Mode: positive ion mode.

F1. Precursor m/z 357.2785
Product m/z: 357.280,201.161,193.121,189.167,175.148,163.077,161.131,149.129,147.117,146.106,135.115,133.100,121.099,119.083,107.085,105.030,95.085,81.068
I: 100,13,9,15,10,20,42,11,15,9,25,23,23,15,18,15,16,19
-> Small ions: 147.117 C11H15+, 107.085 C8H11+. Retention time: 4.6 min.

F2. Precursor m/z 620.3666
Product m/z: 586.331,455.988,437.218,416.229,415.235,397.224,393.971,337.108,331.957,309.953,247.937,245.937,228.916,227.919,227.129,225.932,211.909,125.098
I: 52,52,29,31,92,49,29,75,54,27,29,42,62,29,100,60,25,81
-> Best ion formula, uncertain: C30H54NO12+. This scan alone may not settle the call. Much of the strong signal is not assigned to this ion. Retention time: 4.5 min.

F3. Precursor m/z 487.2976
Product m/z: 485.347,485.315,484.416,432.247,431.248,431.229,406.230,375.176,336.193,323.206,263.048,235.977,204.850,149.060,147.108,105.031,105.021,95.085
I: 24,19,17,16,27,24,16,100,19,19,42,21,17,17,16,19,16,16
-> Best ion formula, uncertain: C29H44O4P+. Much of the strong signal is not assigned to this ion. Retention time: 6.8 min.

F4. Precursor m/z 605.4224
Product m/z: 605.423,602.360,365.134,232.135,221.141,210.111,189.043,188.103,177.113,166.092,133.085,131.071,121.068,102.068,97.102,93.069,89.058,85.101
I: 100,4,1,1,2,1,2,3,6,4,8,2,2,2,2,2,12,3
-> Small ions: 133.085 C6H13O3+, 85.101 C6H13+. Commonly read as 133.085 (polyethylene glycol unit), though other structures fit. Retention time: 5.8 min.

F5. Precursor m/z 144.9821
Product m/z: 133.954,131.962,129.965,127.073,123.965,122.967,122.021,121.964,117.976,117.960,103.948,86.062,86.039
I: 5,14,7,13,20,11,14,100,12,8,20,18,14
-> Likely inorganic or metal-containing ion. Retention time: 8.2 min.

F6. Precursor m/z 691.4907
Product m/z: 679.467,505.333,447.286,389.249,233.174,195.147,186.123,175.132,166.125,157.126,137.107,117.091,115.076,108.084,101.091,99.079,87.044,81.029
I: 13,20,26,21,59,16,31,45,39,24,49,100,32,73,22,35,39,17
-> Small ions: 87.044 C4H7O2+. Retention time: 9.0 min.

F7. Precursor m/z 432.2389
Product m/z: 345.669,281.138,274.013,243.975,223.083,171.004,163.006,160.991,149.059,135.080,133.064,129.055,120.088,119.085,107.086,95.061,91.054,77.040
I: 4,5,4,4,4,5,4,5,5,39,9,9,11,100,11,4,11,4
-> Best ion formula, uncertain: C24H34NO6+. Retention time: 4.5 min.
Fragment ions: 91.054 C7H7+; 107.086 C8H11+; 119.085 C9H11+; 133.064 C9H9O+; 135.080 C9H11O+; 149.059 C9H9O2+; 281.138 C15H21O5+ (C9H13NO lost)

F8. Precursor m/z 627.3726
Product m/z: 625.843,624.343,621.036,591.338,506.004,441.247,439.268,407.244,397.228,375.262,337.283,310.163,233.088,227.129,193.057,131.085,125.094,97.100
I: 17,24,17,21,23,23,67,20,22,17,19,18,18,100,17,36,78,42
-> Small ions: 131.085 C10H11+. Retention time: 4.9 min.

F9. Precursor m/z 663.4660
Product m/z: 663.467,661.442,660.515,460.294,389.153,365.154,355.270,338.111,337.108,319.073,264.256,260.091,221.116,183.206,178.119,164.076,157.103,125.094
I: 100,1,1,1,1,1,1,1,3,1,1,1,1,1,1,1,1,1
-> Best ion formula, uncertain: C33H68NaO11+. Another ion of the same compound would help confirm this. Retention time: 6.4 min.

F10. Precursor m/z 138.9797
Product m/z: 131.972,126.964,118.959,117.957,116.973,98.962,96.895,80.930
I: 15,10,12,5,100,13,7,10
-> Likely inorganic or metal-containing ion. Retention time: 7.6 min.

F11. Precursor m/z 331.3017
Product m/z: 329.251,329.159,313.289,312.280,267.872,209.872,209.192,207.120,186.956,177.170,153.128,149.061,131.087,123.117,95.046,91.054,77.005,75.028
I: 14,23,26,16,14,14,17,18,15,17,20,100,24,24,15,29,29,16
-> Small ions: 91.054 C7H7+. Commonly read as 91.054 (benzyl or tropylium), though other structures fit. Retention time: 7.3 min.

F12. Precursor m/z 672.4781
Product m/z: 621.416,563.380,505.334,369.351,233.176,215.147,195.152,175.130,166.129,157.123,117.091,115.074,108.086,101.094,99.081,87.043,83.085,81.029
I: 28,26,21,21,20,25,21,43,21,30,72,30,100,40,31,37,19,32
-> Small ions: 117.091 C6H13O2+. Retention time: 8.5 min.

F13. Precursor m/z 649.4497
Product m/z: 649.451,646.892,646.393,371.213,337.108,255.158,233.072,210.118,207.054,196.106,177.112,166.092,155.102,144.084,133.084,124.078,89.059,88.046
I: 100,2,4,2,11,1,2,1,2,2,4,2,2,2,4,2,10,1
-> Best ion formula, uncertain: C32H66NaO11+. Another ion of the same compound would help confirm this. Retention time: 5.8 min.

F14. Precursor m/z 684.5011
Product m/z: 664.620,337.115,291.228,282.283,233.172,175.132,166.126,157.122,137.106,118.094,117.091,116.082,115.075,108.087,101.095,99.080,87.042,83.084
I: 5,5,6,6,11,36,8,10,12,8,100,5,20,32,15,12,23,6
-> Small ions: 117.091 C6H13O2+, 115.075 C6H11O2+, 101.095 C6H13O+. Retention time: 9.2 min.

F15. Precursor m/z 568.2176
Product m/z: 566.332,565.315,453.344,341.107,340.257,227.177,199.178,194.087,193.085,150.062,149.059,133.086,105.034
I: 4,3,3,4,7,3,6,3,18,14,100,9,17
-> Ion C30H34NO10+, likely [M+NH4]+ of C30H30O10; structure open. This scan alone may not settle the call. Retention time: 5.4 min.
Fragment ions: 105.034 C7H5O+; 133.086 C6H13O3+; 149.059 C9H9O2+; 193.085 C11H13O3+
Candidates for C30H30O10 [M+NH4]+, with the chance of each: O=C(OCCOCCOC(=O)c1ccccc1C(=O)OCCOCCOC(=O)c1ccccc1)c1ccccc1 (in silico): 0.15; not listed: 0.85

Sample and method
Organism: Homo sapiens
Mass spectrometer: maXis
Material: stool
Treatment: antibiotic use within <6 months
Extract: 90% EtOH
Clinical group: born by C-section
Dataset: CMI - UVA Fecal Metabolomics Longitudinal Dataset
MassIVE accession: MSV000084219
